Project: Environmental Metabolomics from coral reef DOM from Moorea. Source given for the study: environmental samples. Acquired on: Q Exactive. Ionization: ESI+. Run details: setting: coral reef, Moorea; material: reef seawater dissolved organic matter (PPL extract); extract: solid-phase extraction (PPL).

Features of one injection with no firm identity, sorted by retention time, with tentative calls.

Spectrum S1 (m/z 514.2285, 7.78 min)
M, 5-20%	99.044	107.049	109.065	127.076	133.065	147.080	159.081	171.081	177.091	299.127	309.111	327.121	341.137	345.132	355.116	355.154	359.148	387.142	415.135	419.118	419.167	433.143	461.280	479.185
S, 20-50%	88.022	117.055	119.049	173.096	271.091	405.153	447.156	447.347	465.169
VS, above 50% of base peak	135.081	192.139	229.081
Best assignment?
Best ion formula, uncertain: C24H36NO11+.

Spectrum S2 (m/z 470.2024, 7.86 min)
S, 20-50%	119.086 [C9H11+]	245.118 [C15H17O3+]	255.102 [C16H15O3+]	271.134 [C17H19O3+ loss of C5H13NO7]	273.114	283.097	301.107	301.144 [C18H21O4+ loss of C4H11NO6]	385.166	389.117	403.137
VS, above 50% of base peak	241.123 [C16H17O2+]	255.138 [C17H19O2+]	269.118	279.123 [C15H19O5+ loss of C7H13NO5]	283.133	287.128 [C17H19O4+ loss of C5H13NO6]	297.148 [C19H21O3+ loss of C3H11NO7]	315.123	315.160 [C19H23O4+ loss of C3H9NO6]	325.143 [C20H21O4+ loss of C2H11NO6]	329.138 [C19H21O5+ loss of C3H11NO5]	343.118 [C19H19O6+ loss of C3H13NO4]	343.155 [C20H23O5+ loss of C2H9NO5]	357.170 [C21H25O5+ loss of CH7NO5]	361.128 [C19H21O7+ loss of C3H11NO3]	361.166 [C20H25O6+ loss of C2H7NO4]	371.150 [C21H23O6+ loss of CH9NO4]	375.143	375.182 [C21H27O6+ loss of CH5NO4]	393.150	403.181	421.138	421.188	435.209	447.348
Annotation?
Likely formula C22H28O10 ([M+NH4]+, ion C22H32NO10+).

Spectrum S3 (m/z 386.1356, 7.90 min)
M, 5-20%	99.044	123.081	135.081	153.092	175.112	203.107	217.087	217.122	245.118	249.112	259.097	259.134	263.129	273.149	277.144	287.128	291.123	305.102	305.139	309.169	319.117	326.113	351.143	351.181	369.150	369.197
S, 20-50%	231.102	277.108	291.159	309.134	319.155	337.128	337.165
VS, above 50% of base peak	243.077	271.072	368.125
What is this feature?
Formula candidates: C19H20N3O6+ (72% of fragment height). If right, neutral C19H19N3O6, [M+H]+. Under C19H20N3O6+: peaks explained: 368.125 C19H18N3O5+, 326.113 C17H16N3O4+, 319.117 C17H19O6+, 305.102 C16H17O6+, 291.123 C16H19O5+, 287.128 C17H19O4+, 277.108 C15H17O5+, 271.072 C14H11N2O4+, 259.134 C16H19O3+, 259.097 C15H15O4+, 249.112 C14H17O4+, 245.118 C15H17O3+, 243.077 C13H11N2O3+, 231.102 C14H15O3+, 217.122 C14H17O2+, 217.087 C13H13O3+, 203.107 C13H15O2+, 175.112 C12H15O+, 153.092 C9H13O2+, 135.081 C9H11O+, 123.081 C8H11O+, 99.044 C5H7O2+. Mass differences fit H2O to 368.125.

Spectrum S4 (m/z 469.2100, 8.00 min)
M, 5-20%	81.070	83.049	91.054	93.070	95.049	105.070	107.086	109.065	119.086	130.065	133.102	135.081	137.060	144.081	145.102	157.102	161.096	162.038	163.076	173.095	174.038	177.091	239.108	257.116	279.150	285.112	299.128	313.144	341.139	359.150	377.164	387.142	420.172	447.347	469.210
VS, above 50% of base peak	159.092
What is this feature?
Fragments with one fitting formula: 159.092 C10H11N2+, 157.102 C12H13+, 145.102 C11H13+, 144.081 C10H10N+, 137.060 C8H9O2+, 135.081 C9H11O+, 130.065 C9H8N+, 119.086 C9H11+, 109.065 C7H9O+, 107.086 C8H11+, 105.070 C8H9+, 95.049 C6H7O+, 93.070 C7H9+, 91.054 C7H7+, 83.049 C5H7O+, 81.070 C6H9+. Commonly read as 159.092 (tryptophan immonium), though other structures fit.

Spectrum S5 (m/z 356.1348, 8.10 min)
W, below 5%	261.149	307.118	339.182
M, 5-20%	81.070 [C6H9+]	95.086 [C7H11+]	235.060 [C12H11O5+ loss of C4H11NO3]	307.155	321.170
VS, above 50% of base peak	87.044 [C4H7O2+]
Annotation?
Best ion formula, uncertain: C16H22NO8+.

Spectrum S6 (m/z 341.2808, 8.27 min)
W, below 5%	81.070 [C6H9+]	93.070 [C7H9+]	97.101 [C7H13+]	99.081 [C6H11O+]	107.049 [C7H7O+]	107.086 [C8H11+]	109.065 [C7H9O+]	109.101 [C8H13+]	119.086 [C9H11+]	121.101 [C9H13+]	123.081 [C8H11O+]	125.097 [C8H13O+]	127.076 [C7H11O2+]	131.086 [C10H11+]	133.101 [C10H13+]	145.101 [C11H13+ loss of C8H24N2O3]	147.081 [C10H11O+ loss of C9H26N2O2]	149.096 [C10H13O+ loss of C9H24N2O2]	157.101 [C12H13+ loss of C7H24N2O3]	161.097 [C11H13O+ loss of C8H24N2O2]	165.091 [C10H13O2+ loss of C9H24N2O]	175.112 [C12H15O+ loss of C7H22N2O2]	189.091	194.191 [C13H24N+ loss of C6H13NO3]	203.107	219.138	231.102	249.112	254.212 [C15H28NO2+ loss of C4H9NO]	263.129	273.185	305.211
M, 5-20%	95.086 [C7H11+]	281.259 [C17H33N2O+ loss of C2H4O2]	291.196
VS, above 50% of base peak	341.281 [C19H37N2O3+ precursor]
Identity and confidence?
Best ion formula, uncertain: C19H37N2O3+. Another ion of the same compound would help confirm this.

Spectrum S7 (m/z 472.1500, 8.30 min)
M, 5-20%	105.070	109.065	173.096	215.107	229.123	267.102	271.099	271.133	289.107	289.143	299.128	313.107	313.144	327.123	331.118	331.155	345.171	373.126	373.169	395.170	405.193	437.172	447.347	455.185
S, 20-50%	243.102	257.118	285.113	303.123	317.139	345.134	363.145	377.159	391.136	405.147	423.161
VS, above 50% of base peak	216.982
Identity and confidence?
Fragments with one fitting formula: 173.096 C12H13O+, 109.065 C7H9O+, 105.070 C8H9+.

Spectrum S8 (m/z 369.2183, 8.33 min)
M, 5-20%	81.070 [C6H9+]	105.070 [C8H9+]	119.086 [C9H11+]	133.101 [C10H13+]	145.102 [C11H13+]	147.081 [C10H11O+]	161.096 [C11H13O+]	171.117 [C13H15+ loss of C9H14N2O3]	175.076 [C11H11O2+ loss of C11H18N2O]	175.113 [C12H15O+ loss of C10H14N2O2]	185.096 [C13H13O+ loss of C9H16N2O2]	199.112 [C14H15O+ loss of C8H14N2O2]	203.107 [C13H15O2+ loss of C9H14N2O]	217.123 [C14H17O2+ loss of C8H12N2O]	231.102 [C14H15O3+ loss of C8H14N2]	231.138 [C15H19O2+ loss of C7H10N2O]	245.118 [C15H17O3+ loss of C7H12N2]	249.113	259.097	273.150	277.110	291.160	293.202 [C20H25N2+ loss of C2H4O3]	319.156 [C21H21NO2+•]
S, 20-50%	129.091 [C7H13O2+]	189.092 [C12H13O2+ loss of C10H16N2O]	213.141	217.087 [C13H13O3+ loss of C9H16N2]	251.154 [C17H19N2+ loss of C5H10O3]	257.059	259.133 [C16H19O3+ loss of C6H10N2]	291.187	292.195	352.217
VS, above 50% of base peak	277.170 [C19H21N2+ loss of C3H8O3]	369.220 [C22H29N2O3+ precursor]
Which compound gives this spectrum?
Likely formula C22H28N2O3 ([M+H]+, ion C22H29N2O3+).

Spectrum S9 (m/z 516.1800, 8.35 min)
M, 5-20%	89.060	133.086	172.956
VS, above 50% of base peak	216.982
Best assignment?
Fragments with one fitting formula: 133.086 C6H13O3+, 89.060 C4H9O2+.

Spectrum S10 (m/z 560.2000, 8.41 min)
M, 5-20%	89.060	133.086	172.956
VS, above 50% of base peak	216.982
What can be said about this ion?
Fragments with one fitting formula: 133.086 C6H13O3+, 89.060 C4H9O2+.

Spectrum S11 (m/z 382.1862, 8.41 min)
M, 5-20%	85.065 [C5H9O+]	95.049 [C6H7O+]	107.085 [C8H11+]	119.086 [C9H11+]	137.060 [C8H9O2+]	157.101 [C12H13+]	161.097 [C11H13O+]	162.077 [C6H12NO4+]	199.112 [C14H15O+ loss of C5H13NO6]	227.107	231.103 [C14H15O3+ loss of C5H13NO4]	245.118 [C15H17O3+ loss of C4H11NO4]	259.133 [C16H19O3+ loss of C3H9NO4]	269.154 [C18H21O2+ loss of CH7NO5]	273.113 [C16H17O4+ loss of C3H11NO3]	287.128 [C17H19O4+ loss of C2H9NO3]	301.178	305.139 [C17H21O5+ loss of C2H7NO2]	305.175 [C18H25O4+ loss of CH3NO3]	315.159	319.154 [C18H23O5+ loss of CH5NO2]	319.191	322.169	329.178	333.134 [C18H21O6+ loss of CH7NO]	347.149 [C19H23O6+ loss of H2O + NH3]	350.163	365.159 [C19H25O7+ loss of NH3]
S, 20-50%	102.055 [C4H8NO2+]	179.107 [C11H15O2+]	206.082 [C11H12NO3+ loss of C8H16O4]	287.165 [C18H23O3+ loss of CH5NO4]	333.171	347.186	365.198
VS, above 50% of base peak	290.139 [C16H20NO4+ loss of C3H8O3]
Best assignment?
Best ion formula, uncertain: C19H28NO7+.

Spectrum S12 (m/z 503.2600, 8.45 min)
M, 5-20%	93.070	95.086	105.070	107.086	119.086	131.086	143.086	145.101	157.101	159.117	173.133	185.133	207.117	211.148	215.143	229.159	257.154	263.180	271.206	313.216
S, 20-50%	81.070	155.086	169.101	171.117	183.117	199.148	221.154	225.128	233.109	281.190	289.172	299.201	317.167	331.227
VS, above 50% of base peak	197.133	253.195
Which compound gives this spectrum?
Fragments with one fitting formula: 173.133 C13H17+, 171.117 C13H15+, 169.101 C13H13+, 159.117 C12H15+, 157.101 C12H13+, 155.086 C12H11+, 145.101 C11H13+, 143.086 C11H11+, 131.086 C10H11+, 119.086 C9H11+, 107.086 C8H11+, 105.070 C8H9+, 95.086 C7H11+, 93.070 C7H9+, 81.070 C6H9+.

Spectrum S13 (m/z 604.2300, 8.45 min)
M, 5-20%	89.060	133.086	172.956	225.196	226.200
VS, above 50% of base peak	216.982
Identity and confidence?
Fragments with one fitting formula: 133.086 C6H13O3+, 89.060 C4H9O2+. Commonly read as 89.060 (polyethylene glycol unit), though other structures fit.

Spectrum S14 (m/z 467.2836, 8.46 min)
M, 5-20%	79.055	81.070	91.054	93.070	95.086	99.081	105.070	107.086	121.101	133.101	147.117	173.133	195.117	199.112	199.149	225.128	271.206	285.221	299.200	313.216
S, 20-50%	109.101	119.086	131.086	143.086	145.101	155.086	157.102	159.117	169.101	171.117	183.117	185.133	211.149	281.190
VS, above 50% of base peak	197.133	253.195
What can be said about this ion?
Fragments with one fitting formula: 173.133 C13H17+, 171.117 C13H15+, 169.101 C13H13+, 159.117 C12H15+, 157.102 C12H13+, 155.086 C12H11+, 147.117 C11H15+, 145.101 C11H13+, 143.086 C11H11+, 133.101 C10H13+, 131.086 C10H11+, 121.101 C9H13+, 119.086 C9H11+, 109.101 C8H13+, 107.086 C8H11+, 105.070 C8H9+, 99.081 C6H11O+, 95.086 C7H11+, 93.070 C7H9+, 91.054 C7H7+, 81.070 C6H9+, 79.055 C6H7+.

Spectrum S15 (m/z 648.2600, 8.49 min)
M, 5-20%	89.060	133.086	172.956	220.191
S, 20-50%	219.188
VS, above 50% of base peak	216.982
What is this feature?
Fragments with one fitting formula: 133.086 C6H13O3+, 89.060 C4H9O2+. Commonly read as 89.060 (polyethylene glycol unit), though other structures fit.

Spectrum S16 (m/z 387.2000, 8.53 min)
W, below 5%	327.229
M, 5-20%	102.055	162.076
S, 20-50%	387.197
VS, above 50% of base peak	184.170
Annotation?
Best ion formula, uncertain: C17H32NaO8+. Another ion of the same compound would help confirm this.
